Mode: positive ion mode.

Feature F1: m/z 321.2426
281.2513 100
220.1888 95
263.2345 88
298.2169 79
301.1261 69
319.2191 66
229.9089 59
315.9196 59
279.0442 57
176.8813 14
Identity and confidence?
Tentative composition C18H34NaO3+. This ion alone may not settle the call. Some main peaks are unassigned, so the spectrum may be mixed. RT = 6.3 min

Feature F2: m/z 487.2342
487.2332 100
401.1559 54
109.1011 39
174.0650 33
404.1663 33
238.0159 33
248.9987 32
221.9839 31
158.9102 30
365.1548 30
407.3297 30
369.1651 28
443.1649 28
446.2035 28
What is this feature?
No formula scored well. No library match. RT = 6.3 min

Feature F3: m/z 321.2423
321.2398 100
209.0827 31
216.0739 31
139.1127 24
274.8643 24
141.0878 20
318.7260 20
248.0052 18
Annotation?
Tentative composition C18H34NaO3+. This ion alone may not settle the call. RT = 6.3 min

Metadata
Species: Homo sapiens
Instrument: maXis
Study design: Skin molecules were sampled by swabbing the hands of volunteers and their mobile phones to test whether traces of a person can be detected on objects. Runs cover several hand samples per volunteer plus one phone sample.
Extract: ethanol-water (1:1)
Clinical group: healthy
Method: C18 reverse phase, ESI positive, maXis
Material: hand skin swab
Study: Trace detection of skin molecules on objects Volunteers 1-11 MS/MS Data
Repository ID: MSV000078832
